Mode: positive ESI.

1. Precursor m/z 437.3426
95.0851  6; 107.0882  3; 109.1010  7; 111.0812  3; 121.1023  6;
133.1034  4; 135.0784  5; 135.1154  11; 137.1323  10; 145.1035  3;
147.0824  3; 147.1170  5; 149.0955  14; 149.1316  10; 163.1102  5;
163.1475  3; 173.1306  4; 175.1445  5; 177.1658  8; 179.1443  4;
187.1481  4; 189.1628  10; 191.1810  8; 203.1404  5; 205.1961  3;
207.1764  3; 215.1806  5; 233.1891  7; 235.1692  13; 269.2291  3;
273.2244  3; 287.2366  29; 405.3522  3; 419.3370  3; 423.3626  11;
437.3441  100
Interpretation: Composition C30H45O2+; not identified further. A better scan would help confirm this. Eluted at 562 s.
Assigned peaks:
  437.3441 = C30H45O2+ precursor
  287.2366 = C20H31O+
  269.2291 = C20H29+
  235.1692 = C15H23O2+
  233.1891 = C16H25O+
  215.1806 = C16H23+
  207.1764 = C14H23O+
  205.1961 = C15H25+
  191.1810 = C14H23+
  189.1628 = C14H21+
  187.1481 = C14H19+
  179.1443 = C12H19O+
  163.1475 = C12H19+
  149.1316 = C11H17+
  149.0955 = C10H13O+
  147.1170 = C11H15+
  137.1323 = C10H17+
  121.1023 = C9H13+
  111.0812 = C7H11O+
  109.1010 = C8H13+
  95.0851 = C7H11+
Possible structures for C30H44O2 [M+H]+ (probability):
  CC1CCC2(C)CCC3(C)C(=CC(=O)C4C5(C)C=CC(=O)C(C)(C)C5CCC43C)C2C1C (in silico): 0.09
  CC1(C)CCC2(C)CCC3(C)C(=CC(=O)C4C5(C)C=CC(=O)C(C)(C)C5CCC43C)C2C1 (in silico): 0.07
  not listed: 0.84

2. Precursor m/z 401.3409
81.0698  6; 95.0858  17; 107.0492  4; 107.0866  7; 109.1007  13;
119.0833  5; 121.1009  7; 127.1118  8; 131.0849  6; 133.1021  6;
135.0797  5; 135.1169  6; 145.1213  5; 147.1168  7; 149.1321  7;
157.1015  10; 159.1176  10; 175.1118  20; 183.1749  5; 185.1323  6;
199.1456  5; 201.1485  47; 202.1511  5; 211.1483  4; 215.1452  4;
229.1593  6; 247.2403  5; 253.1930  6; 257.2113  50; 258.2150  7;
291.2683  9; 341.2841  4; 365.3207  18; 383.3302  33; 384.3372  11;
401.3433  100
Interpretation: C27H45O2+; most likely C27H44O2 as [M+H]+. No structure assigned. Eluted at 563 s.
Assigned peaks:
  401.3433 = C27H45O2+ precursor
  383.3302 = C27H43O+ (loss of H2O)
  365.3207 = C27H41+ (loss of 2 H2O)
  341.2841 = C24H37O+ (loss of C3H8O)
  291.2683 = C20H35O+
  247.2403 = C18H31+
  229.1593 = C16H21O+
  215.1452 = C15H19O+
  211.1483 = C16H19+
  185.1323 = C14H17+
  183.1749 = C12H23O+
  175.1118 = C12H15O+
  159.1176 = C12H15+
  157.1015 = C12H13+
  149.1321 = C11H17+
  147.1168 = C11H15+
  145.1213 = C8H17O2+
  135.1169 = C10H15+
  135.0797 = C9H11O+
  133.1021 = C10H13+
  131.0849 = C10H11+
  127.1118 = C8H15O+
  121.1009 = C9H13+
  109.1007 = C8H13+
  107.0866 = C8H11+
  107.0492 = C7H7O+
  95.0858 = C7H11+
  81.0698 = C6H9+
Possible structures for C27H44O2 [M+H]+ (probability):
  7-Oxocholesterol, CC(C)CCCC(C)C1CCC2C3C(=O)C=C4CC(O)CCC4(C)C3CCC12C: 0.43
  5alpha-Cholestane-3,6-dione, CC(C)CCCC(C)C1CCC2C3CC(=O)C4CC(=O)CCC4(C)C3CCC12C: 0.09
  alfacalcidol, C=C1C(=CC=C2CCCC3(C)C2CCC3C(C)CCCC(C)C)CC(O)CC1O: 0.07
  CC(C)CCCC(C)C1CCC2C3CC(=O)C4C(=O)CCCC4(C)C3CCC12C: 0.06
  cholesta-5,7-dien-3beta,4beta-diol, CC(C)CCCC(C)C1CCC2C3=CC=C4C(O)C(O)CCC4(C)C3CCC21C: 0.05
  not listed: 0.30

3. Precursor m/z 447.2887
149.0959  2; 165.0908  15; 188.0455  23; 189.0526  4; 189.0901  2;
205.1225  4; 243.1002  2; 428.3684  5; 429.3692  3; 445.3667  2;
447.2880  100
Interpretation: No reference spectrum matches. Candidate ion formulas, none certain: C23H44O6P+ (score 0.27, explains 76%). Eluted at 565 s.

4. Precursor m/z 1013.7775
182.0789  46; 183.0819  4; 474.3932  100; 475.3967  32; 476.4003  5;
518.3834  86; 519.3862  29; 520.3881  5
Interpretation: [2M+Na]+ of C29H53NO5; probably Orlistat, CCCCCCCCCCCC(CC1OC(=O)C1CCCCCC)OC(=O)C(CC(C)C)NC=O or a near isomer. Likely class: Carboxylic acids and derivatives. This ion alone may not settle the call. Eluted at 570 s.
Assigned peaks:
  182.0789 = C7H13NNaO3+

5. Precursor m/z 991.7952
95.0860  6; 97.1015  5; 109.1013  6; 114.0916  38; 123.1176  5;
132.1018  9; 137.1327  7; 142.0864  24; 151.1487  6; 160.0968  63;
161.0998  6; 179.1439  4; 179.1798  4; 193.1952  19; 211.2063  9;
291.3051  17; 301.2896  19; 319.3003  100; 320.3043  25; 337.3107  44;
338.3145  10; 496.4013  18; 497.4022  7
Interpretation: [2M+H]+ of C29H53NO5; probably Orlistat, CCCCCCCCCCCC(CC1OC(=O)C1CCCCCC)OC(=O)C(CC(C)C)NC=O or a near isomer. Likely class: Carboxylic acids and derivatives. This ion alone may not settle the call. Eluted at 571 s.
Assigned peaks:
  496.4013 = C29H54NO5+
  337.3107 = C22H41O2+
  319.3003 = C22H39O+
  301.2896 = C22H37+
  291.3051 = C21H39+
  211.2063 = C14H27O+
  193.1952 = C14H25+
  179.1798 = C13H23+
  179.1439 = C12H19O+
  160.0968 = C7H14NO3+
  151.1487 = C11H19+
  142.0864 = C7H12NO2+
  137.1327 = C10H17+
  132.1018 = C6H14NO2+
  123.1176 = C9H15+
  114.0916 = C6H12NO+
  109.1013 = C8H13+
  97.1015 = C7H13+
  95.0860 = C7H11+

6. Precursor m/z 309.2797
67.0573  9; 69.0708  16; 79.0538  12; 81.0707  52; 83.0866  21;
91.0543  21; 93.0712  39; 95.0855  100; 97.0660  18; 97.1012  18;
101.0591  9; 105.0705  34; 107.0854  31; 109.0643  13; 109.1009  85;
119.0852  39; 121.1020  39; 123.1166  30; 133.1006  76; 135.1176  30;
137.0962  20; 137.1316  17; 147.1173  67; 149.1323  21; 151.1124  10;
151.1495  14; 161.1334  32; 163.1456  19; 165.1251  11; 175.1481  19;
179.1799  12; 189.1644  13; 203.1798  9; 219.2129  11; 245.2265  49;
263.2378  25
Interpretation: C20H37O2+; most likely C20H36O2 as [M+H]+. No structure assigned. Likely class: Fatty Acyls. A better scan would help confirm this. Eluted at 585 s.
Assigned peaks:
  263.2378 = C18H31O+ (loss of C2H6O)
  245.2265 = C18H29+ (loss of C2H8O2)
  219.2129 = C16H27+ (loss of C4H10O2)
  179.1799 = C13H23+
  161.1334 = C12H17+
  151.1495 = C11H19+
  151.1124 = C10H15O+
  149.1323 = C11H17+
  147.1173 = C11H15+
  137.1316 = C10H17+
  137.0962 = C9H13O+
  135.1176 = C10H15+
  133.1006 = C10H13+
  123.1166 = C9H15+
  121.1020 = C9H13+
  119.0852 = C9H11+
  109.1009 = C8H13+
  109.0643 = C7H9O+
  107.0854 = C8H11+
  105.0705 = C8H9+
  101.0591 = C5H9O2+
  97.1012 = C7H13+
  97.0660 = C6H9O+
  95.0855 = C7H11+
  93.0712 = C7H9+
  91.0543 = C7H7+
  83.0866 = C6H11+
  81.0707 = C6H9+
  79.0538 = C6H7+
  69.0708 = C5H9+

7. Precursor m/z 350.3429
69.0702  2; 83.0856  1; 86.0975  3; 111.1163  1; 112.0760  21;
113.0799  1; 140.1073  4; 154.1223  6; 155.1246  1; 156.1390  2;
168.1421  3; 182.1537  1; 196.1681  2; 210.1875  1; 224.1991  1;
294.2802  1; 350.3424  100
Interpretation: Tentatively the lipid FA 18:1 amide of piperidine (C23H43NO, [M+H]+). Eluted at 589 s.
Assigned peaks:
  350.3424 = C23H44NO+ precursor
  294.2802 = C19H36NO+ (loss of C4H8)
  182.1537 = C11H20NO+
  156.1390 = C9H18NO+
  154.1223 = C9H16NO+
  140.1073 = C8H14NO+
  112.0760 = C6H10NO+
  111.1163 = C8H15+
  86.0975 = C5H12N+
  83.0856 = C6H11+
  69.0702 = C5H9+

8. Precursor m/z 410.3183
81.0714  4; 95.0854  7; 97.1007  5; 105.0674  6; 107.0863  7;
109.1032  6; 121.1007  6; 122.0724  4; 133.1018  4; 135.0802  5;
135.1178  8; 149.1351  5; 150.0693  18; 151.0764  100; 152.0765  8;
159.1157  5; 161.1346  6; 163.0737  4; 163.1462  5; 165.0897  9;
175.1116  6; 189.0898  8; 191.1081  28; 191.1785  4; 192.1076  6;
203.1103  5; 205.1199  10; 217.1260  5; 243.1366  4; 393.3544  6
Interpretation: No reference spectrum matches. Formula: undetermined. Small ions: 135.1178 C10H15+, 107.0863 C8H11+, 97.1007 C7H13+, 95.0854 C7H11+. Eluted at 589 s.

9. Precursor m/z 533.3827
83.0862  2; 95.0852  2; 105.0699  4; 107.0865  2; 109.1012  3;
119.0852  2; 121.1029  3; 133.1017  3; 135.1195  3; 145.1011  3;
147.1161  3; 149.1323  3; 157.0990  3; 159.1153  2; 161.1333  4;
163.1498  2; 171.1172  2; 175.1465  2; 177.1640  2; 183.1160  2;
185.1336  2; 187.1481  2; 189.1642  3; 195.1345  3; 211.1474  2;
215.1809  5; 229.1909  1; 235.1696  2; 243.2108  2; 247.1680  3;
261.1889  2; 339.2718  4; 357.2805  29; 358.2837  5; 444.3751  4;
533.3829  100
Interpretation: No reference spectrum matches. Formula: undetermined. Small ions: 171.1172 C13H15+, 163.1498 C12H19+, 161.1333 C12H17+, 133.1017 C10H13+, 109.1012 C8H13+, 107.0865 C8H11+, 105.0699 C8H9+, 83.0862 C6H11+. Eluted at 595 s.

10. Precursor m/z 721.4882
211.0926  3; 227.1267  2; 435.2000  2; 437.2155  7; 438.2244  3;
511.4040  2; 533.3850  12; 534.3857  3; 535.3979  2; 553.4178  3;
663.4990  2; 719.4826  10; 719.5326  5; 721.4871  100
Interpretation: Tentative composition C39H70NaO10+. Eluted at 596 s.
Assigned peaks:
  511.4040 = C30H55O6+
  437.2155 = C21H34NaO8+
  435.2000 = C21H32NaO8+
  211.0926 = C9H16NaO4+

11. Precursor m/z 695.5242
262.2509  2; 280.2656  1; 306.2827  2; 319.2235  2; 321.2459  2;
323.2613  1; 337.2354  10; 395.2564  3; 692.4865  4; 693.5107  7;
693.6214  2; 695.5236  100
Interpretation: Tentative composition C42H72NaO6+. Eluted at 604 s.

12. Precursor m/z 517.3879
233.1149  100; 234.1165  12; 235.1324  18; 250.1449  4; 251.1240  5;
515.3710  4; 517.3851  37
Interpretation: C30H54NaO5+; most likely C30H54O5 as [M+Na]+. No structure assigned. Eluted at 611 s.
Assigned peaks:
  517.3851 = C30H54NaO5+ precursor
  251.1240 = C12H20NaO4+
  233.1149 = C12H18NaO3+

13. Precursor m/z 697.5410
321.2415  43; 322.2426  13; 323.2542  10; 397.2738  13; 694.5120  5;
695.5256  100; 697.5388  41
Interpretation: Tentative composition C42H74NaO6+. This ion alone may not settle the call. Eluted at 612 s.

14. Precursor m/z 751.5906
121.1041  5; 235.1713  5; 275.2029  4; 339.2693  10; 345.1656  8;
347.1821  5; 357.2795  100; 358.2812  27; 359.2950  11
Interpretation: [M+H]+ of C48H78O6; a weak lead is CC(CCC(=O)O)C1CCC2C3CCC4CC(OC(=O)CCC(C)C5CCC6C7CCC8CC(O)CCC8(C)C7CC(O)C56C)CCC4(C)C3CCC12C or something close to it. Eluted at 617 s.
Assigned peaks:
  359.2950 = C24H39O2+
  357.2795 = C24H37O2+
  347.1821 = C27H23+
  339.2693 = C24H35O+
  275.2029 = C18H27O2+
  235.1713 = C15H23O2+
Possible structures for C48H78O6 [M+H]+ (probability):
  CC(CCC(=O)O)C1CCC2C3CCC4CC(OC(=O)CCC(C)C5CCC6C7CC(O)C8CC(O)CCC8(C)C7CCC56C)CCC4(C)C3CCC12C: 0.12
  CC(CCC(=O)OC1CCC2(C)C(CCC3C2CC(O)C2(C)C(C(C)CCC(=O)O)CCC32)C1)C1CCC2C3CCC4CC(O)CCC4(C)C3CCC12C: 0.09
  CC(CCC(=O)O)C1CCC2C3CCC4CC(OC(=O)CCC(C)C5CCC6C7CCC8CC(O)CCC8(C)C7CC(O)C56C)CCC4(C)C3CCC12C: 0.08
  CC(CCC(=O)OC1CCC2(C)C(C1)CC(O)C1C2CCC2(C)C(C(C)CCC(=O)O)CCC12)C1CCC2C3CCC4CC(O)CCC4(C)C3CCC12C (in silico): 0.06
  CC(CCC(=O)O)C1CCC2C3CCC4CC(OC(=O)CCC(C)C5CCC6C7C(O)CC8CC(O)CCC8(C)C7CCC56C)CCC4(C)C3CCC12C: 0.05
  not listed: 0.60

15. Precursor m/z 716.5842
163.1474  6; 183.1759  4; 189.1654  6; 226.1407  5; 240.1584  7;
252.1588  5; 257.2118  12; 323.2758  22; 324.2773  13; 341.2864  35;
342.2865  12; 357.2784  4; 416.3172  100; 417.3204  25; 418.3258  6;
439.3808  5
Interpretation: C44H78NO6+; most likely C44H77NO6 as [M+H]+. No structure assigned. Likely class: Steroids and steroid derivatives. Eluted at 622 s.
Assigned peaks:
  439.3808 = C27H51O4+
  416.3172 = C26H42NO3+
  357.2784 = C24H37O2+
  341.2864 = C24H37O+
  323.2758 = C24H35+
  257.2118 = C15H29O3+
  252.1588 = C14H22NO3+
  240.1584 = C13H22NO3+
  189.1654 = C14H21+
  183.1759 = C12H23O+
  163.1474 = C12H19+
Possible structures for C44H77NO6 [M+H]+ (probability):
  CCCCCCC(O)CCCCCCCCCCC(=O)OC1CCC2(C)C(CCC3C2CCC2(C)C(C(C)CCC(=O)NCC(=O)O)CCC32)C1 (in silico): 0.17
  not listed: 0.83

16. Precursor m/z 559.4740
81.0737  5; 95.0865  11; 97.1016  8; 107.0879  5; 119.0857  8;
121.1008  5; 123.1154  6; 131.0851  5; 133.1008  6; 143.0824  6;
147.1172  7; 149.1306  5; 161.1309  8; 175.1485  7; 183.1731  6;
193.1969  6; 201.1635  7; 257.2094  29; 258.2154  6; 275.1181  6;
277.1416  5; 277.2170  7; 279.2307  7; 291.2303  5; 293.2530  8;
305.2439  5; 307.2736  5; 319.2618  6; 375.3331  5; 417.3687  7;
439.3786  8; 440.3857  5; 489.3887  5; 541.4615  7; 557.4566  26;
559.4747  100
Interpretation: Tentative composition C36H63O4+. Eluted at 622 s.
Assigned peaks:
  559.4747 = C36H63O4+ precursor
  541.4615 = C36H61O3+ (loss of H2O)
  439.3786 = C27H51O4+
  319.2618 = C21H35O2+
  291.2303 = C19H31O2+
  279.2307 = C18H31O2+
  277.2170 = C18H29O2+
  277.1416 = C16H21O4+
  257.2094 = C15H29O3+
  201.1635 = C15H21+
  193.1969 = C14H25+
  183.1731 = C12H23O+
  175.1485 = C13H19+
  147.1172 = C11H15+
  133.1008 = C10H13+
  131.0851 = C10H11+
  121.1008 = C9H13+
  119.0857 = C9H11+
  97.1016 = C7H13+
  95.0865 = C7H11+

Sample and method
Source: Homo sapiens
Mass spectrometer: maXis
Study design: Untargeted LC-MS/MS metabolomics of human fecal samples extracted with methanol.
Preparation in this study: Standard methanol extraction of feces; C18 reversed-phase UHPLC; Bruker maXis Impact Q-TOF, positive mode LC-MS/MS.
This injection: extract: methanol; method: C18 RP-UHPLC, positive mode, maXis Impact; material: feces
Title: DDW fecal samples
MassIVE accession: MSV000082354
